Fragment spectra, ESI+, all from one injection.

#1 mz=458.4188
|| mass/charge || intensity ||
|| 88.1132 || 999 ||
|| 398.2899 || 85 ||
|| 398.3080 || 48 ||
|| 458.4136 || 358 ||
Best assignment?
Small ions: 88.1132 C5H14N+. Candidate ion formulas, none certain: C27H56NO4+ 0.70. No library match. Eluted at 578 s.

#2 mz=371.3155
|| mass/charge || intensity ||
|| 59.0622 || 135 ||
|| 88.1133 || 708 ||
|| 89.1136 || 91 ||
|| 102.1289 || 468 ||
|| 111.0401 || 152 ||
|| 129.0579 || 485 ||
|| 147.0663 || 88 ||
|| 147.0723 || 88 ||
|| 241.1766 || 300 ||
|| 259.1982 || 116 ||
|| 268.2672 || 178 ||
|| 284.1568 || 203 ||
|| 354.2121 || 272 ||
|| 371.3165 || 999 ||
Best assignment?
Best ion formula, uncertain: C22H43O4+. This spectrum alone may not be enough to confirm it. Eluted at 583 s.

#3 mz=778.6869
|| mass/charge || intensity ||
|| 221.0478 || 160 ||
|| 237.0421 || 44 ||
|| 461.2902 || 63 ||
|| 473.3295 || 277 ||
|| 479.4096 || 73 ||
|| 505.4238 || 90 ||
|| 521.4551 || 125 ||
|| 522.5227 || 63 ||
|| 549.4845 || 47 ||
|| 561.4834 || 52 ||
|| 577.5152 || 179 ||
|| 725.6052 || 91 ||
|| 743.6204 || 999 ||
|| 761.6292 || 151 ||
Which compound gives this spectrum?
Ion formula C48H92NO6+; adduct and structure open. Eluted at 584 s.

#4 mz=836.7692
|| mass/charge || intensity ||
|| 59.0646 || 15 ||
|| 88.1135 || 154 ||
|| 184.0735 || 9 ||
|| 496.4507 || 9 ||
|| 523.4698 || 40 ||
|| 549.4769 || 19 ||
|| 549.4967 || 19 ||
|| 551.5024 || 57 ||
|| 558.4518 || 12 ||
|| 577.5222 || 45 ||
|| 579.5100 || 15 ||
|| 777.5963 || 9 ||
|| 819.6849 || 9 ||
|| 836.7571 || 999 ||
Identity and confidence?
Best ion formula, uncertain: C52H102NO6+. This scan alone may not settle the call. Eluted at 589 s.

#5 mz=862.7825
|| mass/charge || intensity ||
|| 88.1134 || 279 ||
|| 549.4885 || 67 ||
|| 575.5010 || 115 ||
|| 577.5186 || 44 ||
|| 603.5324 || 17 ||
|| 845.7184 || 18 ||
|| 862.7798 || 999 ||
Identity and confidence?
Ion formula C54H104NO6+; adduct and structure open. Eluted at 589 s.

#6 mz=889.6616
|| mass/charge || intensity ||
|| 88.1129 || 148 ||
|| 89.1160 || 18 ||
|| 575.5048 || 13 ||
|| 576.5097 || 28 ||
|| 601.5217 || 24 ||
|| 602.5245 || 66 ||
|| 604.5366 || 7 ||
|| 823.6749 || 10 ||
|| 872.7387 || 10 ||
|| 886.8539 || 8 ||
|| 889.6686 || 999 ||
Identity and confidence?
Best ion formula, uncertain: C55H94KO6+. This ion alone may not settle the call. Eluted at 590 s.

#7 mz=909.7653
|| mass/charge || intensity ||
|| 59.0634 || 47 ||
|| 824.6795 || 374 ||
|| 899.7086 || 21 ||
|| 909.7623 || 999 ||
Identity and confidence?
Best ion formula, uncertain: C57H101N2O6+. This ion alone may not settle the call. Eluted at 590 s.
Peaks: 824.6795 = C52H90NO6+ loss of C5H11N; 909.7623 = C57H101N2O6+ precursor

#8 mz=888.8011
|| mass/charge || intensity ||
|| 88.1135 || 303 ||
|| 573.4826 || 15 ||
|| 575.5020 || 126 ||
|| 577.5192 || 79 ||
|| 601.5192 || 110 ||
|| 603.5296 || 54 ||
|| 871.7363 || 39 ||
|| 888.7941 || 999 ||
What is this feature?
Ion formula C56H106NO6+; adduct and structure open. Eluted at 592 s.

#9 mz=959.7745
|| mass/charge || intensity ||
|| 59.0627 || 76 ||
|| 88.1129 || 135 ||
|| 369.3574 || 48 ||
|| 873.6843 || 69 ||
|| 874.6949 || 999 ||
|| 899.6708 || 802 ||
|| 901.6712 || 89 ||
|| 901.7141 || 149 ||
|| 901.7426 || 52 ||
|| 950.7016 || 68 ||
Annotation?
Best ion formula, uncertain: C61H103N2O6+. This ion alone may not settle the call. Eluted at 592 s.
Peaks: 88.1129 = C5H14N+; 874.6949 = C56H92NO6+ loss of C5H11N; 901.7141 = C58H95NO6+•; 901.7426 = C58H97N2O5+ loss of C3H6O

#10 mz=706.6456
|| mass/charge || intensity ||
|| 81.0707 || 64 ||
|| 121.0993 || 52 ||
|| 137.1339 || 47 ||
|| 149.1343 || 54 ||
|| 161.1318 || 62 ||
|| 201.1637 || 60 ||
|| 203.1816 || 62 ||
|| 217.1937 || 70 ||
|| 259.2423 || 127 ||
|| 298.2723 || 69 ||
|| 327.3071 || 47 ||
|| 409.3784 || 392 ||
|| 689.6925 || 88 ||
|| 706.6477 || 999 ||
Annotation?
Best ion formula, uncertain: C48H84NO2+. This scan alone may not settle the call. Eluted at 593 s.

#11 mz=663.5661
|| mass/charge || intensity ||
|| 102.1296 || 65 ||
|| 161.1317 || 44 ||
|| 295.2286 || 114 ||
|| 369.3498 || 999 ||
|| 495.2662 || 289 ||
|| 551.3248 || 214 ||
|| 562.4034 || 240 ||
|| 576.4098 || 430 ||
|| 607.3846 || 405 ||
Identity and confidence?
Ion C45H75O3+, likely [M+H]+ of C45H74O3; structure open. Eluted at 599 s.

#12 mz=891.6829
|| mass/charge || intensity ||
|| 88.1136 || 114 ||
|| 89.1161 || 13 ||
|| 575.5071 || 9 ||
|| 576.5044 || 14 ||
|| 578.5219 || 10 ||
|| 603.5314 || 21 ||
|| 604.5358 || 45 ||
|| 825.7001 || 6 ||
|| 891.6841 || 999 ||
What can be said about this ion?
Ion formula C55H96KO6+; adduct and structure open. This ion alone may not settle the call. Eluted at 602 s.

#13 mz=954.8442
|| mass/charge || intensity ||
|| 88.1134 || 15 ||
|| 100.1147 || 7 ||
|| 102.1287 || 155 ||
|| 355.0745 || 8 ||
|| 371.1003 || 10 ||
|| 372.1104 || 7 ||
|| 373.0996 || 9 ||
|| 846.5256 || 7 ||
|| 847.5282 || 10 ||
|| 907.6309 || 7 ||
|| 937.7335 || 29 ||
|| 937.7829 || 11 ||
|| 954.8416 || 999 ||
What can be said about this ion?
Best ion formula, uncertain: C61H112NO6+. This scan alone may not settle the call. Eluted at 603 s.

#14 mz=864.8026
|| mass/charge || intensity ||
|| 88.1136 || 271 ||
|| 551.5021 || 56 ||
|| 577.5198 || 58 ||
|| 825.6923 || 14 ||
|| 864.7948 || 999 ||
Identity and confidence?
Ion formula C54H106NO6+; adduct and structure open. This scan alone may not settle the call. Eluted at 604 s.

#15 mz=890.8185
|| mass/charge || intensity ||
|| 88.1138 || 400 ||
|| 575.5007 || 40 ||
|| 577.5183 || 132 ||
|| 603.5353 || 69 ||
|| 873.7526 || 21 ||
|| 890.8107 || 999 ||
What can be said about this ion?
Ion formula C56H108NO6+; adduct and structure open. This scan alone may not settle the call. Eluted at 605 s.

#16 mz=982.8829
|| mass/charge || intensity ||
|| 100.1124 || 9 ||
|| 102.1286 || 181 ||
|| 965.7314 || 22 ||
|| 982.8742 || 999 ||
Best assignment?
Best ion formula, uncertain: C63H116NO6+. This scan alone may not settle the call. Eluted at 616 s.

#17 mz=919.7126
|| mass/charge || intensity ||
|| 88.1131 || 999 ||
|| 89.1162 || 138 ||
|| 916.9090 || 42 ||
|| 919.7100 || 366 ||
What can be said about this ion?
Best ion formula, uncertain: C57H100KO6+. This ion alone may not settle the call. Eluted at 618 s.

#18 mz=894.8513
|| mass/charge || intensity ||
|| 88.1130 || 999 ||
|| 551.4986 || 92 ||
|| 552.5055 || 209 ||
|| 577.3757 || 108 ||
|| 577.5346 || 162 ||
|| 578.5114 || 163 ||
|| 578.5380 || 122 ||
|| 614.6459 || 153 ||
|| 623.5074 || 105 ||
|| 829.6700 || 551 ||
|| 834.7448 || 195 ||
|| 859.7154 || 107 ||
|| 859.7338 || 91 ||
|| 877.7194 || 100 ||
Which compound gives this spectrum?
Best ion formula, uncertain: C56H112NO6+. This scan alone may not settle the call. Eluted at 633 s.

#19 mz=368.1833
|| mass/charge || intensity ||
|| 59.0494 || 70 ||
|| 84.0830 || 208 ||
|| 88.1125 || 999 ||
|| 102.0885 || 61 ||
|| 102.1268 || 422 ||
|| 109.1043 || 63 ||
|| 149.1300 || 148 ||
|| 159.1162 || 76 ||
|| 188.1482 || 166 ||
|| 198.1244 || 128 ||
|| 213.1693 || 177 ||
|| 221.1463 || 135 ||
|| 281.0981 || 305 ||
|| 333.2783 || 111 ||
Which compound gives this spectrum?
Best ion formula, uncertain: C20H27NNaO4+. This scan alone may not settle the call. Eluted at 642 s.
Peaks: 59.0494 = C3H7O+; 88.1125 = C5H14N+; 102.1268 = C6H16N+; 159.1162 = C12H15+; 198.1244 = C12H17NNa+

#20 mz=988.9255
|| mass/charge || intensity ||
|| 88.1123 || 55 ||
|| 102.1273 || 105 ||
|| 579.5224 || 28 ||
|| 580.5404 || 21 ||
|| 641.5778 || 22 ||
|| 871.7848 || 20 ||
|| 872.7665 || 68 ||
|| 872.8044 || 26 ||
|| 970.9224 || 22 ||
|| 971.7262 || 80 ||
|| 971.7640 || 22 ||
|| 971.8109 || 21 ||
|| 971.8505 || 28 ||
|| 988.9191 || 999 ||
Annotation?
Best ion formula, uncertain: C63H122NO6+. This scan alone may not settle the call. Eluted at 651 s.

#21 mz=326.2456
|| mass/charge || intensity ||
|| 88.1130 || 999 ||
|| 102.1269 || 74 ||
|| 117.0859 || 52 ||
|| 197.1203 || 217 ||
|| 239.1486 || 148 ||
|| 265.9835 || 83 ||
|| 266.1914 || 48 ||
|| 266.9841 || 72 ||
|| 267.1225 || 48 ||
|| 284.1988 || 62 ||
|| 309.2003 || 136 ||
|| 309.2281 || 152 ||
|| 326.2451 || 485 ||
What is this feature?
Small ions: 102.1269 C6H16N+, 88.1130 C5H14N+. Candidate ion formulas, none certain: C22H32NO+ 0.29. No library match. Eluted at 662 s.

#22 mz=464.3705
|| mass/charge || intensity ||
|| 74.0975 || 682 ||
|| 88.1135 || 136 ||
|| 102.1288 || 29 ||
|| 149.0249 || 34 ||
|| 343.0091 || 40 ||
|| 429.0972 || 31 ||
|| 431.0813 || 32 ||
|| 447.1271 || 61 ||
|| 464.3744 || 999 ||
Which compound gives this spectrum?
Best ion formula, uncertain: C28H50NO4+. Likely class: Steroids and steroid derivatives. Eluted at 663 s.
Peaks: 74.0975 = C4H12N+; 102.1288 = C6H16N+; 464.3744 = C28H50NO4+ precursor

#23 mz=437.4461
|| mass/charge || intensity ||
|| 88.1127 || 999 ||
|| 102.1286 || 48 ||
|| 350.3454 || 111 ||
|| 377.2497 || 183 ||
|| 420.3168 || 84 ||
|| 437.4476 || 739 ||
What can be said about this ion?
Small ions: 88.1127 C5H14N+. Candidate ion formulas, none certain: C28H57N2O+ 0.31. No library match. Eluted at 665 s.

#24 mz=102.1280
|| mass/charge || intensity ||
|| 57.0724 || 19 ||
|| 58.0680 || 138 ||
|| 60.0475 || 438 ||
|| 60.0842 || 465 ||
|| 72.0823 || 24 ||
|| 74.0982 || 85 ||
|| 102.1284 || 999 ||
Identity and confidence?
Best ion formula, uncertain: C6H16N+. Much of the strong signal is not assigned to this ion. Eluted at 675 s.

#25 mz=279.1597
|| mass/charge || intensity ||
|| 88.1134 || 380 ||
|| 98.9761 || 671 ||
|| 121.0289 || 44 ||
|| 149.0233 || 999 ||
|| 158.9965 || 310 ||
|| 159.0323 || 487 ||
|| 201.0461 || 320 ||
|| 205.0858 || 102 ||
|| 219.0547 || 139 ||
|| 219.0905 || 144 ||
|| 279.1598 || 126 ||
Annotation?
Reads as calcium adduct ion (CaC10H27N2O4+). Eluted at 678 s.

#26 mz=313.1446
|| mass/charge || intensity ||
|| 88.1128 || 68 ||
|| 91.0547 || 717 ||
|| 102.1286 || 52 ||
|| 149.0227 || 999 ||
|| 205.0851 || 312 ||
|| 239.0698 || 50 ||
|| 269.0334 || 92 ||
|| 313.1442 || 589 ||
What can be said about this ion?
Likely Benzyl butyl phthalate, CCCCOC(=O)c1ccccc1C(=O)OCc1ccccc1 or a close isomer (C19H20O4, [M+H]+). Likely class: Benzene and substituted derivatives. Eluted at 686 s.
Peaks: 91.0547 = C7H7+; 149.0227 = C8H5O3+; 205.0851 = C12H13O3+; 239.0698 = C15H11O3+ loss of C4H10O; 313.1442 = C19H21O4+ precursor
Possible structures for C19H20O4 [M+H]+ (probability): Benzyl butyl phthalate, CCCCOC(=O)c1ccccc1C(=O)OCc1ccccc1 (0.44); other (0.56)

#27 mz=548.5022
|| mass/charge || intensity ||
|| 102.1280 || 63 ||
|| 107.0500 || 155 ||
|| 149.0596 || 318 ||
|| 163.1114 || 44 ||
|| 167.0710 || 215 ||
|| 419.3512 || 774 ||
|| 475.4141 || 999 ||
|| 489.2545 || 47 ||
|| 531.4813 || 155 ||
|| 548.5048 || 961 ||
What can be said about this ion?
Likely Irganox 1076, CCCCCCCCCCCCCCCCCCOC(=O)CCc1cc(C(C)(C)C)c(O)c(C(C)(C)C)c1 or a close isomer (C35H62O3, [M+NH4]+). Likely class: Fatty Acyls. Eluted at 692 s.
Peaks: 107.0500 = C7H7O+; 149.0596 = C9H9O2+; 163.1114 = C11H15O+; 167.0710 = C9H11O3+; 419.3512 = C27H47O3+; 475.4141 = C31H55O3+ loss of C4H11N; 548.5048 = C35H66NO3+ precursor
Possible structures for C35H62O3 [M+NH4]+ (probability): Irganox 1076, CCCCCCCCCCCCCCCCCCOC(=O)CCc1cc(C(C)(C)C)c(O)c(C(C)(C)C)c1 (0.45); octadecyl 3-(2,3-ditert-butyl-4-hydroxyphenyl)propanoate, CCCCCCCCCCCCCCCCCCOC(=O)CCc1ccc(O)c(C(C)(C)C)c1C(C)(C)C (0.03); other (0.52)

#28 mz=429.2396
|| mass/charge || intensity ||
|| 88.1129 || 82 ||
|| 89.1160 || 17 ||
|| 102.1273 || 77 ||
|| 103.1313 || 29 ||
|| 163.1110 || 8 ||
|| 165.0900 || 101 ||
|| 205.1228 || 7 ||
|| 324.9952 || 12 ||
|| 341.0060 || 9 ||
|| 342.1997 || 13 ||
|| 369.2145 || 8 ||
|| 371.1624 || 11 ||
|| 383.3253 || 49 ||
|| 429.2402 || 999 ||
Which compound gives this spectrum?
Small ions: 102.1273 C6H16N+, 88.1129 C5H14N+. Candidate ion formulas, none certain: C24H33N2O5+ 0.09. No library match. Eluted at 707 s.

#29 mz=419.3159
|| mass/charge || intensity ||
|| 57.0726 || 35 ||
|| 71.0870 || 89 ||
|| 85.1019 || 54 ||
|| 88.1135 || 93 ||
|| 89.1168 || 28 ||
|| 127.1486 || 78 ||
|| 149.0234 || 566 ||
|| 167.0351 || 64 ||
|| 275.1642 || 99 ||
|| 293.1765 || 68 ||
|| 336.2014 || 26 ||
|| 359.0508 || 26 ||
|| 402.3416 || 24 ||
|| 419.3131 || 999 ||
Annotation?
Ion C26H43O4+, likely [M+H]+ of C26H42O4; structure open. This scan alone may not settle the call. Eluted at 726 s.
Peaks: 85.1019 = C6H13+; 127.1486 = C9H19+; 149.0234 = C8H5O3+; 167.0351 = C8H7O4+; 275.1642 = C17H23O3+; 293.1765 = C17H25O4+; 419.3131 = C26H43O4+ precursor
Possible structures for C26H42O4 [M+H]+ (probability): Diisononyl phthalate, CC(C)CCCCCCOC(=O)c1ccccc1C(=O)OCCCCCCC(C)C (0.23); bis(4,6-dimethylheptyl) benzene-1,2-dicarboxylate, CC(C)CC(C)CCCOC(=O)c1ccccc1C(=O)OCCCC(C)CC(C)C (0.10); bis(4,5-dimethylheptyl) benzene-1,2-dicarboxylate, CCC(C)C(C)CCCOC(=O)c1ccccc1C(=O)OCCCC(C)C(C)CC (0.04); CCCCC(C)CCCOC(=O)c1ccccc1C(=O)OCCCCCCC(C)C (0.03); bis(4,5,5-trimethylhexyl) benzene-1,2-dicarboxylate, CC(CCCOC(=O)c1ccccc1C(=O)OCCCC(C)C(C)(C)C)C(C)(C)C (0.03); other (0.57)

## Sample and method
Organism: Homo sapiens
Sample metadata: clinical group: healthy control; treatment: rest; material: plasma; method: reversed-phase LC-MS, positive mode, QTOF
Project: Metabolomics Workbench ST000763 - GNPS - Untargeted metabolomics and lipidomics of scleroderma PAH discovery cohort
